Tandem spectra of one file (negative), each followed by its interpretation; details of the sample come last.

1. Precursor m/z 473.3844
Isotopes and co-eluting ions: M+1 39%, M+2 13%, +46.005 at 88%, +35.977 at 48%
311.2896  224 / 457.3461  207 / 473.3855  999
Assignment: Best ion formula, uncertain: C27H53O6-. Another ion of the same compound would help confirm this. It comes off at 8.7 min.

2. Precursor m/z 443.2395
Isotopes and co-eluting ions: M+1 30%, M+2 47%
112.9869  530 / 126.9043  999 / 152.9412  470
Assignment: Best ion formula, uncertain: C24H40ClO3S-. Another ion of the same compound would help confirm this. Some main peaks are unassigned, so the spectrum may be mixed. It comes off at 8.6 min.

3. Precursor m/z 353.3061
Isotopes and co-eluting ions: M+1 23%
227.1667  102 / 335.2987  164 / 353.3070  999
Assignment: The ion is C22H41O3-. This scan alone may not settle the call. It comes off at 8.5 min.

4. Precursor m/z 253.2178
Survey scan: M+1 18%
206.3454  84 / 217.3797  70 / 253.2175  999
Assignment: The ion is C16H29O2-. May be an in-source fragment. It comes off at 8.3 min.

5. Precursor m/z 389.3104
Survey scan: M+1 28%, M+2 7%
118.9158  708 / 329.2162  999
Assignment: Best ion formula, uncertain: C22H45O3S-. Another ion of the same compound would help confirm this. Some main peaks are unassigned, so the spectrum may be mixed. It comes off at 8.6 min.

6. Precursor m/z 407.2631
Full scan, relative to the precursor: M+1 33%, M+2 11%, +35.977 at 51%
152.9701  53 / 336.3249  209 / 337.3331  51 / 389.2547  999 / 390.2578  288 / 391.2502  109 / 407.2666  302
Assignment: Best ion formula, uncertain: C24H39O3S-. This scan alone may not settle the call. It comes off at 8.6 min.

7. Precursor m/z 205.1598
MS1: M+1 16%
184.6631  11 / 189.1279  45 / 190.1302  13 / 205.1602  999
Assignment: [M-H]- of C14H22O; best candidate, uncertain: 2,4-di-tert-Butylphenol, CC(C)(C)c1ccc(O)c(C(C)(C)C)c1. Likely class: Benzene and substituted derivatives. Confidence 0.54. It comes off at 8.3 min.
Fragment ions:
  205.1602 precursor
  189.1279 C13H17O- (CH4 lost)
Structure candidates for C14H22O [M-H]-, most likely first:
  2,4-di-tert-Butylphenol, CC(C)(C)c1ccc(O)c(C(C)(C)C)c1: 54%
  2,6-Di-tert-butylphenol, CC(C)(C)c1cccc(C(C)(C)C)c1O: 9%
  2,5-Di-tert-butylphenol, CC(C)(C)c1ccc(C(C)(C)C)c(O)c1: 6%
  not listed: 31%

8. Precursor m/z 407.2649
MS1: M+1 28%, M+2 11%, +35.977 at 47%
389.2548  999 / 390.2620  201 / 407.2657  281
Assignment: Best ion formula, uncertain: C24H39O3S-. This scan alone may not settle the call. It comes off at 8.5 min.

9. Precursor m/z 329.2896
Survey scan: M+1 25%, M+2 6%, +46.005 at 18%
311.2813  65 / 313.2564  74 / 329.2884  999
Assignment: Best ion formula, uncertain: C20H41OS-. This scan alone may not settle the call. Confidence 0.78. It comes off at 8.5 min.
Fragment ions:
  329.2884 precursor
  313.2564 C19H37OS- (CH4 lost)

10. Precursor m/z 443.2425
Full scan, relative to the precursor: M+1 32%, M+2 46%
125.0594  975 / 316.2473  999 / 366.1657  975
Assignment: Best ion formula, uncertain: C20H40ClO8-. Another ion of the same compound would help confirm this. It comes off at 8.5 min.

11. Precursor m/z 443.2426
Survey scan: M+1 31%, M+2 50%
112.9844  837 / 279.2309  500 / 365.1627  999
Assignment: The ion is C26H35O6-. This scan alone may not settle the call. Some main peaks are unassigned, so the spectrum may be mixed. It comes off at 8.5 min.

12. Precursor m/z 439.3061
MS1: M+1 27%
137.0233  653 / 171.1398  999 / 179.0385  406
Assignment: The ion is C25H43O6-. This scan alone may not settle the call. It comes off at 8.5 min.

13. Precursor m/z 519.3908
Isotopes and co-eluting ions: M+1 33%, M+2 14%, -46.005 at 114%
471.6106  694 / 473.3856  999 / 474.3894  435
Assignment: Best ion formula, uncertain: C28H55O8-. It comes off at 8.7 min.

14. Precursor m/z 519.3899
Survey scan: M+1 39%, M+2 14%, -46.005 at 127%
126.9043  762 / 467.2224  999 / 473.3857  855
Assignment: Best ion formula, uncertain: C28H55O8-. Some main peaks are unassigned, so the spectrum may be mixed. It comes off at 8.6 min.

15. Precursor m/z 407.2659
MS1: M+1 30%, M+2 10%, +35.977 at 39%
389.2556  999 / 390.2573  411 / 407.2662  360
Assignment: Best ion formula, uncertain: C20H39O8-. This scan alone may not settle the call. Confidence 0.80. It comes off at 8.4 min.
Fragment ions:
  407.2662 precursor
  389.2556 C20H37O7- (H2O lost)

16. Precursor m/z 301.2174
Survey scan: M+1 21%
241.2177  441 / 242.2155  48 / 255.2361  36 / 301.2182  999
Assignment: Ion C20H29O2-, likely [M-H]- of C20H30O2; structure open. It comes off at 8.5 min.

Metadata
Organism or sample type: Asparagopsis taxiformis
Instrument: Bruker timsTOF
Sample metadata: time: Winter; material: gametophyte thalli; sampling year: 2021; temp: 20; fractiontype: F'
Title: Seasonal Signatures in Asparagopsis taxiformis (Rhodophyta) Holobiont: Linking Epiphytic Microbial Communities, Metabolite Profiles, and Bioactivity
